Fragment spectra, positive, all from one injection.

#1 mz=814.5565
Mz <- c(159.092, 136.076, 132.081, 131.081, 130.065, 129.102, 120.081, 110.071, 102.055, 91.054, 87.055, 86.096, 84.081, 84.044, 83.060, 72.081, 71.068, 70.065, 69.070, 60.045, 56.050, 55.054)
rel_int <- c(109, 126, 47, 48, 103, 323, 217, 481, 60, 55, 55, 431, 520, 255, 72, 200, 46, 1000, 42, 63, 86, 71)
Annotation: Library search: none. Formula: undetermined. Small ions: 159.092 C10H11N2+, 136.076 C8H10NO+, 130.065 C9H8N+, 129.102 C6H13N2O+, 120.081 C8H10N+, 110.071 C5H8N3+, 102.055 C4H8NO2+, 91.054 C7H7+, 87.055 C3H7N2O+, 86.096 C5H12N+, 84.081 C5H10N+, 84.044 C4H6NO+, 83.060 C4H7N2+, 72.081 C4H10N+, 70.065 C4H8N+, 60.045 C2H6NO+, 56.050 C3H6N+, 55.054 C4H7+. RT 4.9 min.

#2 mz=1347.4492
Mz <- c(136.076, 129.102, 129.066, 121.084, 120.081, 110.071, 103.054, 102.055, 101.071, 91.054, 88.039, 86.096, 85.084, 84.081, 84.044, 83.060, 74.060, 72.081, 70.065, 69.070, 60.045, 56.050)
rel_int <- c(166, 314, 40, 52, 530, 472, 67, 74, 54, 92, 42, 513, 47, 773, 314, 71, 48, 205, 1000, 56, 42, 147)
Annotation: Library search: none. Formula: undetermined. Small ions: 136.076 C8H10NO+, 129.102 C6H13N2O+, 120.081 C8H10N+, 110.071 C5H8N3+, 103.054 C8H7+, 102.055 C4H8NO2+, 101.071 C4H9N2O+, 91.054 C7H7+, 86.096 C5H12N+, 84.081 C5H10N+, 84.044 C4H6NO+, 83.060 C4H7N2+, 72.081 C4H10N+, 70.065 C4H8N+, 69.070 C5H9+, 56.050 C3H6N+. RT 4.9 min.

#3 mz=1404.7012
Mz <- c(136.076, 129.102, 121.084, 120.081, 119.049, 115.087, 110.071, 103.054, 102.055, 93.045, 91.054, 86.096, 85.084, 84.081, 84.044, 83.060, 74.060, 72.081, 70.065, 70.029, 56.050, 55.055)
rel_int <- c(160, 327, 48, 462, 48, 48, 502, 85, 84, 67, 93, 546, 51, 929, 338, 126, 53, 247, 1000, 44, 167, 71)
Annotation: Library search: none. Formula: undetermined. Small ions: 136.076 C8H10NO+, 129.102 C6H13N2O+, 120.081 C8H10N+, 110.071 C5H8N3+, 103.054 C8H7+, 102.055 C4H8NO2+, 93.045 C5H5N2+, 91.054 C7H7+, 86.096 C5H12N+, 84.081 C5H10N+, 84.044 C4H6NO+, 83.060 C4H7N2+, 74.060 C3H8NO+, 72.081 C4H10N+, 70.065 C4H8N+, 56.050 C3H6N+, 55.055 C4H7+. RT 5.0 min.

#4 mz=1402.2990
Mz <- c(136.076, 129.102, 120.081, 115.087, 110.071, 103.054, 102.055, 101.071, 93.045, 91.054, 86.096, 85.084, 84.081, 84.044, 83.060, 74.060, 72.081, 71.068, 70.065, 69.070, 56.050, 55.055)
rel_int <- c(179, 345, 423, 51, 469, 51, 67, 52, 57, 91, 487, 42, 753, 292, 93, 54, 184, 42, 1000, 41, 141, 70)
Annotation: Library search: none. Formula: undetermined. Small ions: 136.076 C8H10NO+, 129.102 C6H13N2O+, 120.081 C8H10N+, 115.087 C5H11N2O+, 110.071 C5H8N3+, 103.054 C8H7+, 102.055 C4H8NO2+, 101.071 C4H9N2O+, 93.045 C5H5N2+, 91.054 C7H7+, 86.096 C5H12N+, 84.081 C5H10N+, 84.044 C4H6NO+, 83.060 C4H7N2+, 74.060 C3H8NO+, 72.081 C4H10N+, 70.065 C4H8N+, 56.050 C3H6N+, 55.055 C4H7+. RT 5.0 min.

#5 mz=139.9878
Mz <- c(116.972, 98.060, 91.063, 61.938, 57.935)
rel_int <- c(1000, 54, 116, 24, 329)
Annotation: Likely inorganic or metal-containing ion. A better scan would help confirm this. Estimated probability 0.78. RT 5.0 min.

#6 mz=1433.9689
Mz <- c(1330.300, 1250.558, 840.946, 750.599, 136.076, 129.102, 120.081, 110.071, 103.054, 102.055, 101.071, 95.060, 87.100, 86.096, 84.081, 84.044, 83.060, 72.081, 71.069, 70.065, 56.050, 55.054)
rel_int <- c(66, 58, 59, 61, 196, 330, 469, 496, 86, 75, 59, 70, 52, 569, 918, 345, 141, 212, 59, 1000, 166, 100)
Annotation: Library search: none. Formula: undetermined. Small ions: 136.076 C8H10NO+, 129.102 C6H13N2O+, 120.081 C8H10N+, 110.071 C5H8N3+, 103.054 C8H7+, 102.055 C4H8NO2+, 101.071 C4H9N2O+, 95.060 C5H7N2+, 86.096 C5H12N+, 84.081 C5H10N+, 84.044 C4H6NO+, 83.060 C4H7N2+, 72.081 C4H10N+, 70.065 C4H8N+, 56.050 C3H6N+, 55.054 C4H7+. RT 5.0 min.

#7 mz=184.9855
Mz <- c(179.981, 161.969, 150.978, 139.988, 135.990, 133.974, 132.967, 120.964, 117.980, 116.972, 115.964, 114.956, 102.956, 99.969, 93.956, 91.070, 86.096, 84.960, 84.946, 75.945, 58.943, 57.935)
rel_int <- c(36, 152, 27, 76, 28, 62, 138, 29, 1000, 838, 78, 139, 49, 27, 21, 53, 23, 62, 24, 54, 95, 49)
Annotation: Likely inorganic or metal-containing ion. Estimated probability 0.80. RT 4.9 min.

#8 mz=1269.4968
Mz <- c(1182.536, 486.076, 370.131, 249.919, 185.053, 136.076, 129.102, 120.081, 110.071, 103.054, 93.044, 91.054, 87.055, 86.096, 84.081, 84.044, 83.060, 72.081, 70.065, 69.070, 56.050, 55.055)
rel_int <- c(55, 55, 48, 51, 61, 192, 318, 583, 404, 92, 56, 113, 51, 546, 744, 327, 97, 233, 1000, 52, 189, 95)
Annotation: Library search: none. Formula: undetermined. Small ions: 136.076 C8H10NO+, 129.102 C6H13N2O+, 120.081 C8H10N+, 110.071 C5H8N3+, 103.054 C8H7+, 93.044 C5H5N2+, 91.054 C7H7+, 87.055 C3H7N2O+, 86.096 C5H12N+, 84.081 C5H10N+, 84.044 C4H6NO+, 83.060 C4H7N2+, 72.081 C4H10N+, 70.065 C4H8N+, 69.070 C5H9+, 56.050 C3H6N+, 55.055 C4H7+. RT 5.0 min.

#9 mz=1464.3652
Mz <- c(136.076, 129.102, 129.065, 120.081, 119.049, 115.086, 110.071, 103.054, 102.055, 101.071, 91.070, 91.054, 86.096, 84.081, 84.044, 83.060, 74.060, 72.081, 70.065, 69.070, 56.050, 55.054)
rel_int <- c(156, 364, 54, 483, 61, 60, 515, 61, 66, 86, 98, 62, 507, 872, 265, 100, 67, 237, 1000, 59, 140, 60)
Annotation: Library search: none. Formula: undetermined. Small ions: 136.076 C8H10NO+, 129.102 C6H13N2O+, 129.065 C5H9N2O2+, 120.081 C8H10N+, 115.086 C5H11N2O+, 110.071 C5H8N3+, 103.054 C8H7+, 102.055 C4H8NO2+, 101.071 C4H9N2O+, 91.054 C7H7+, 86.096 C5H12N+, 84.081 C5H10N+, 84.044 C4H6NO+, 83.060 C4H7N2+, 74.060 C3H8NO+, 72.081 C4H10N+, 70.065 C4H8N+, 69.070 C5H9+, 56.050 C3H6N+, 55.054 C4H7+. RT 5.0 min.

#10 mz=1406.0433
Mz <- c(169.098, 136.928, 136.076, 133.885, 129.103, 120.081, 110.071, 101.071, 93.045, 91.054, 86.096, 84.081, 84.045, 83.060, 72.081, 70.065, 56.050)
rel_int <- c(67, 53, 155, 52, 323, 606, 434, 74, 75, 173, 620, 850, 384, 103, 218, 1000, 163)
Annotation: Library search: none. Formula: undetermined. Small ions: 136.076 C8H10NO+, 129.103 C6H13N2O+, 120.081 C8H10N+, 110.071 C5H8N3+, 101.071 C4H9N2O+, 93.045 C5H5N2+, 91.054 C7H7+, 86.096 C5H12N+, 84.081 C5H10N+, 84.045 C4H6NO+, 83.060 C4H7N2+, 72.081 C4H10N+, 70.065 C4H8N+, 56.050 C3H6N+. RT 5.0 min.

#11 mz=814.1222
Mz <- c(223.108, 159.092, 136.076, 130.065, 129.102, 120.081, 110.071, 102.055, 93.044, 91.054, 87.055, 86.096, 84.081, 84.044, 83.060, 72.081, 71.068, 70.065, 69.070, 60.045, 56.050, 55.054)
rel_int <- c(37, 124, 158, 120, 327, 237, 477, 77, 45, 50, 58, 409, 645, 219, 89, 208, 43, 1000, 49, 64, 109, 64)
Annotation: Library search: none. Formula: undetermined. Small ions: 159.092 C10H11N2+, 136.076 C8H10NO+, 130.065 C9H8N+, 129.102 C6H13N2O+, 120.081 C8H10N+, 110.071 C5H8N3+, 102.055 C4H8NO2+, 87.055 C3H7N2O+, 86.096 C5H12N+, 84.081 C5H10N+, 84.044 C4H6NO+, 83.060 C4H7N2+, 72.081 C4H10N+, 70.065 C4H8N+, 60.045 C2H6NO+, 56.050 C3H6N+, 55.054 C4H7+. RT 4.9 min.

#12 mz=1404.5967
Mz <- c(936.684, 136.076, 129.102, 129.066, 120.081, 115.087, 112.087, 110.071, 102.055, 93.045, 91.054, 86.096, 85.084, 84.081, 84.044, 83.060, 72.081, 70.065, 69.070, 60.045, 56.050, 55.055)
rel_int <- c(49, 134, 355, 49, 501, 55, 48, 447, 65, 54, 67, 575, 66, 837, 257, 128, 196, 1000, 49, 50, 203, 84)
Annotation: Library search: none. Formula: undetermined. Small ions: 136.076 C8H10NO+, 129.102 C6H13N2O+, 120.081 C8H10N+, 115.087 C5H11N2O+, 110.071 C5H8N3+, 102.055 C4H8NO2+, 93.045 C5H5N2+, 91.054 C7H7+, 86.096 C5H12N+, 84.081 C5H10N+, 84.044 C4H6NO+, 83.060 C4H7N2+, 72.081 C4H10N+, 70.065 C4H8N+, 60.045 C2H6NO+, 56.050 C3H6N+, 55.055 C4H7+. RT 4.9 min.

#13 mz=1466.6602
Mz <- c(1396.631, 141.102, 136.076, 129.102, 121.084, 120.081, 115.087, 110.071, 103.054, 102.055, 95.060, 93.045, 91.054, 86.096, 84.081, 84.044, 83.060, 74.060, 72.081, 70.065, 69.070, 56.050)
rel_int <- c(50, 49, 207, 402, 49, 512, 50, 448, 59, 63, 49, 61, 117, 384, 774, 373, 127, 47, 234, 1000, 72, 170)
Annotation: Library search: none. Formula: undetermined. Small ions: 136.076 C8H10NO+, 129.102 C6H13N2O+, 120.081 C8H10N+, 115.087 C5H11N2O+, 110.071 C5H8N3+, 103.054 C8H7+, 102.055 C4H8NO2+, 93.045 C5H5N2+, 91.054 C7H7+, 86.096 C5H12N+, 84.081 C5H10N+, 84.044 C4H6NO+, 83.060 C4H7N2+, 72.081 C4H10N+, 70.065 C4H8N+, 69.070 C5H9+, 56.050 C3H6N+. RT 5.0 min.

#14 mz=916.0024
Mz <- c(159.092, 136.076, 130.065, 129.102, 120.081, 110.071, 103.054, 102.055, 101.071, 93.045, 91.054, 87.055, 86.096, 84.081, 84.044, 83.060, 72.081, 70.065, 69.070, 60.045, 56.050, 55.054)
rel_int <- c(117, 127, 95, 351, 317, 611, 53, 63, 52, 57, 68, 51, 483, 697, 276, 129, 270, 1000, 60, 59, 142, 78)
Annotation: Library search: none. Formula: undetermined. Small ions: 159.092 C10H11N2+, 136.076 C8H10NO+, 130.065 C9H8N+, 129.102 C6H13N2O+, 120.081 C8H10N+, 110.071 C5H8N3+, 103.054 C8H7+, 102.055 C4H8NO2+, 101.071 C4H9N2O+, 93.045 C5H5N2+, 91.054 C7H7+, 87.055 C3H7N2O+, 86.096 C5H12N+, 84.081 C5H10N+, 84.044 C4H6NO+, 83.060 C4H7N2+, 72.081 C4H10N+, 70.065 C4H8N+, 69.070 C5H9+, 60.045 C2H6NO+, 56.050 C3H6N+, 55.054 C4H7+. RT 4.9 min.

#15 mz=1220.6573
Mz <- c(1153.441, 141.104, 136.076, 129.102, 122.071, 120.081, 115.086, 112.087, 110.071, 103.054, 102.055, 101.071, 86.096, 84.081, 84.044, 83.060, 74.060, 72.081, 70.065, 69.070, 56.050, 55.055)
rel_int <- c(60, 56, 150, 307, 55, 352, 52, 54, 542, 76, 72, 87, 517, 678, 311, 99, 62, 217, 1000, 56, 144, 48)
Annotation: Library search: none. Formula: undetermined. Small ions: 136.076 C8H10NO+, 129.102 C6H13N2O+, 122.071 C6H8N3+, 120.081 C8H10N+, 115.086 C5H11N2O+, 112.087 C5H10N3+, 110.071 C5H8N3+, 103.054 C8H7+, 102.055 C4H8NO2+, 101.071 C4H9N2O+, 86.096 C5H12N+, 84.081 C5H10N+, 84.044 C4H6NO+, 83.060 C4H7N2+, 74.060 C3H8NO+, 72.081 C4H10N+, 70.065 C4H8N+, 69.070 C5H9+, 56.050 C3H6N+. RT 5.0 min.

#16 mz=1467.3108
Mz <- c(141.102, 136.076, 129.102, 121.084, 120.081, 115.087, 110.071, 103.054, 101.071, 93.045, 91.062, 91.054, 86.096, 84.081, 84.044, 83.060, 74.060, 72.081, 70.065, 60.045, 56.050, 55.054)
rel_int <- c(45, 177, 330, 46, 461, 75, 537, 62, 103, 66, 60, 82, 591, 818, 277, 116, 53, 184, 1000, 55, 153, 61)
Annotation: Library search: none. Formula: undetermined. Small ions: 136.076 C8H10NO+, 129.102 C6H13N2O+, 120.081 C8H10N+, 115.087 C5H11N2O+, 110.071 C5H8N3+, 103.054 C8H7+, 101.071 C4H9N2O+, 93.045 C5H5N2+, 91.054 C7H7+, 86.096 C5H12N+, 84.081 C5H10N+, 84.044 C4H6NO+, 83.060 C4H7N2+, 74.060 C3H8NO+, 72.081 C4H10N+, 70.065 C4H8N+, 60.045 C2H6NO+, 56.050 C3H6N+, 55.054 C4H7+. RT 5.0 min.

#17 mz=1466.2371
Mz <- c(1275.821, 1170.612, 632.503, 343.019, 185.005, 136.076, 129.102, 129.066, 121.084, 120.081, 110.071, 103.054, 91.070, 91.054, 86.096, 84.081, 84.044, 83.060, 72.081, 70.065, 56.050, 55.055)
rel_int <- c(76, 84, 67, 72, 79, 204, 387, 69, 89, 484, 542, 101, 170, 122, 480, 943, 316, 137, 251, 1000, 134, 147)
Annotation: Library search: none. Formula: undetermined. Small ions: 136.076 C8H10NO+, 129.102 C6H13N2O+, 129.066 C5H9N2O2+, 120.081 C8H10N+, 110.071 C5H8N3+, 103.054 C8H7+, 91.054 C7H7+, 86.096 C5H12N+, 84.081 C5H10N+, 84.044 C4H6NO+, 83.060 C4H7N2+, 72.081 C4H10N+, 70.065 C4H8N+, 56.050 C3H6N+, 55.055 C4H7+. RT 5.0 min.

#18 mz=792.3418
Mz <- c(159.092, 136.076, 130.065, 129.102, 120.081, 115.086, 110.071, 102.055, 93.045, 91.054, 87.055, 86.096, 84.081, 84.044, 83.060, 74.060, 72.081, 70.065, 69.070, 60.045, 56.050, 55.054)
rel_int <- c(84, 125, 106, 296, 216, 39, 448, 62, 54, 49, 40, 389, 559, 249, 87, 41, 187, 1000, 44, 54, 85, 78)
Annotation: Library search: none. Formula: undetermined. Small ions: 159.092 C10H11N2+, 136.076 C8H10NO+, 130.065 C9H8N+, 129.102 C6H13N2O+, 120.081 C8H10N+, 110.071 C5H8N3+, 102.055 C4H8NO2+, 93.045 C5H5N2+, 86.096 C5H12N+, 84.081 C5H10N+, 84.044 C4H6NO+, 83.060 C4H7N2+, 72.081 C4H10N+, 70.065 C4H8N+, 60.045 C2H6NO+, 56.050 C3H6N+, 55.054 C4H7+. RT 4.9 min.

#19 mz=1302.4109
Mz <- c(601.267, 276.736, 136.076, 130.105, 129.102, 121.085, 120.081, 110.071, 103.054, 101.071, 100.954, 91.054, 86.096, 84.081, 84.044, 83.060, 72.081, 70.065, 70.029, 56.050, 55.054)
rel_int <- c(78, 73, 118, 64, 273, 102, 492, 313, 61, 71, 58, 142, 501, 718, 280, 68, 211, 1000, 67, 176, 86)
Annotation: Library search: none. Formula: undetermined. Small ions: 136.076 C8H10NO+, 129.102 C6H13N2O+, 120.081 C8H10N+, 110.071 C5H8N3+, 103.054 C8H7+, 101.071 C4H9N2O+, 91.054 C7H7+, 86.096 C5H12N+, 84.081 C5H10N+, 84.044 C4H6NO+, 83.060 C4H7N2+, 72.081 C4H10N+, 70.065 C4H8N+, 70.029 C3H4NO+, 56.050 C3H6N+, 55.054 C4H7+. RT 5.0 min.

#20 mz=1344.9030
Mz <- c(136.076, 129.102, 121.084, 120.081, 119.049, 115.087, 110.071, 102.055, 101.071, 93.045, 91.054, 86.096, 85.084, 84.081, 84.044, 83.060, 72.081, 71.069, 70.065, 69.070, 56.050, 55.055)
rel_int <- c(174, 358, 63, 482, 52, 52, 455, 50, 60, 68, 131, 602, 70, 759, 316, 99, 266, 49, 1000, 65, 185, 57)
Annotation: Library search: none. Formula: undetermined. Small ions: 136.076 C8H10NO+, 129.102 C6H13N2O+, 120.081 C8H10N+, 115.087 C5H11N2O+, 110.071 C5H8N3+, 102.055 C4H8NO2+, 101.071 C4H9N2O+, 93.045 C5H5N2+, 91.054 C7H7+, 86.096 C5H12N+, 84.081 C5H10N+, 84.044 C4H6NO+, 83.060 C4H7N2+, 72.081 C4H10N+, 70.065 C4H8N+, 69.070 C5H9+, 56.050 C3H6N+, 55.055 C4H7+. RT 5.0 min.

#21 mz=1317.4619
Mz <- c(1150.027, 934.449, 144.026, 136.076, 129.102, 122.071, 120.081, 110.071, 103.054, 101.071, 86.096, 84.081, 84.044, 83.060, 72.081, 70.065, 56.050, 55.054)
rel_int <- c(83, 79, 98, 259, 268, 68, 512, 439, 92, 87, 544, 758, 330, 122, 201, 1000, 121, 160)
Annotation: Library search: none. Formula: undetermined. Small ions: 136.076 C8H10NO+, 129.102 C6H13N2O+, 122.071 C6H8N3+, 120.081 C8H10N+, 110.071 C5H8N3+, 103.054 C8H7+, 101.071 C4H9N2O+, 86.096 C5H12N+, 84.081 C5H10N+, 84.044 C4H6NO+, 83.060 C4H7N2+, 72.081 C4H10N+, 70.065 C4H8N+, 56.050 C3H6N+, 55.054 C4H7+. RT 5.0 min.

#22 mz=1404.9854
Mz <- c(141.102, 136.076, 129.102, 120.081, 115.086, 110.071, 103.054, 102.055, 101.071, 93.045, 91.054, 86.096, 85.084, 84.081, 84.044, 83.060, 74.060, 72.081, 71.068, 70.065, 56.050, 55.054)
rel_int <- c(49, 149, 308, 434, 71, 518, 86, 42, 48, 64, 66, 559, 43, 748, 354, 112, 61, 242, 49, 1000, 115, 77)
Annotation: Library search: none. Formula: undetermined. Small ions: 136.076 C8H10NO+, 129.102 C6H13N2O+, 120.081 C8H10N+, 115.086 C5H11N2O+, 110.071 C5H8N3+, 103.054 C8H7+, 93.045 C5H5N2+, 91.054 C7H7+, 86.096 C5H12N+, 84.081 C5H10N+, 84.044 C4H6NO+, 83.060 C4H7N2+, 74.060 C3H8NO+, 72.081 C4H10N+, 70.065 C4H8N+, 56.050 C3H6N+, 55.054 C4H7+. RT 5.0 min.

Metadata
Source: Mus musculus
Instrument: Q Exactive
This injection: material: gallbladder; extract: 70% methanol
Project: BAAT knockout mouse metabolome
Keywords: Mouse, bile acid, BAAT
